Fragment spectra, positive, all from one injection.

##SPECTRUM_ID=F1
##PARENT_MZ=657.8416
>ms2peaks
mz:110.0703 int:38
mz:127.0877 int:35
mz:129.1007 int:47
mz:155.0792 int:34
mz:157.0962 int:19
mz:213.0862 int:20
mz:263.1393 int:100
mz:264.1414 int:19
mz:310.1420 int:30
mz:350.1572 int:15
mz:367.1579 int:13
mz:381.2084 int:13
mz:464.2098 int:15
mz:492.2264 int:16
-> Fragments with one fitting formula: 110.0703 C5H8N3+. Commonly read as 110.0703 (histidine immonium), though other structures fit. No formula scored well. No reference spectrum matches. Retention time: 3.7 min.

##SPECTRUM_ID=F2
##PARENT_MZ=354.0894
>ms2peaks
mz:106.0645 int:3
mz:119.0603 int:34
mz:120.0646 int:3
mz:136.0735 int:6
mz:204.0635 int:6
mz:205.0701 int:5
mz:236.0344 int:100
mz:237.0392 int:12
mz:237.0872 int:3
mz:238.0289 int:5
mz:238.0969 int:4
mz:252.1151 int:3
mz:321.1086 int:17 <C16H14F3N3O+•>
mz:354.0877 int:9 <C16H15F3N3OS+ precursor>
-> Likely Cc1c(OCC(F)(F)F)ccnc1CSc1nc2ccccc2[nH]1 (C16H14F3N3OS, [M+H]+). Class: Benzimidazoles. Retention time: 4.1 min.
Chance of each structure for C16H14F3N3OS [M+H]+: Cc1c(OCC(F)(F)F)ccnc1CSc1nc2ccccc2[nH]1, p=82%; something else, p=18%

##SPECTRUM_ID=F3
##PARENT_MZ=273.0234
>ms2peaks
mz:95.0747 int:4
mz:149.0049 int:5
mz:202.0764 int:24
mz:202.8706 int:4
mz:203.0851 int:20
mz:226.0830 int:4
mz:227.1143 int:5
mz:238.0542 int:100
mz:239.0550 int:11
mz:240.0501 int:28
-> Ranked ion formulas (unconfirmed): C16H11Cl2+ (50% of fragment height). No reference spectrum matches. Retention time: 3.9 min.

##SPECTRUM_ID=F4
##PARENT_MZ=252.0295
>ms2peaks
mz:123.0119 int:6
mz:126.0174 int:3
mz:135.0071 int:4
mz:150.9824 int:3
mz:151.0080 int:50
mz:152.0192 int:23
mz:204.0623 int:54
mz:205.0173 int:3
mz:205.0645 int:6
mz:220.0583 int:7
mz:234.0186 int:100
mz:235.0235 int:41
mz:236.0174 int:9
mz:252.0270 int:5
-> Losses from the precursor: H2O to 234.0186. Ranked ion formulas (unconfirmed): C9H11NNaO4S+ (61% of fragment height). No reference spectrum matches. Retention time: 3.9 min.

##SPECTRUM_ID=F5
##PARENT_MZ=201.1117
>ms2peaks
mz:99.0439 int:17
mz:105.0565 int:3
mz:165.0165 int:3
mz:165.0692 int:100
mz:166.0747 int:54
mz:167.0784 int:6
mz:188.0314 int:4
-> Losses from the precursor: H2O + NH3 to 166.0747. Fragments with one fitting formula: 99.0439 C5H7O2+. No formula scored well. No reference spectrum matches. Retention time: 4.6 min.

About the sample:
Source: Homo sapiens
MS platform: maXis
This injection: material: plasma
Title: S aureus infection biomarkers
Keywords: GNPS, Metabolomics, plasma, human
Accession: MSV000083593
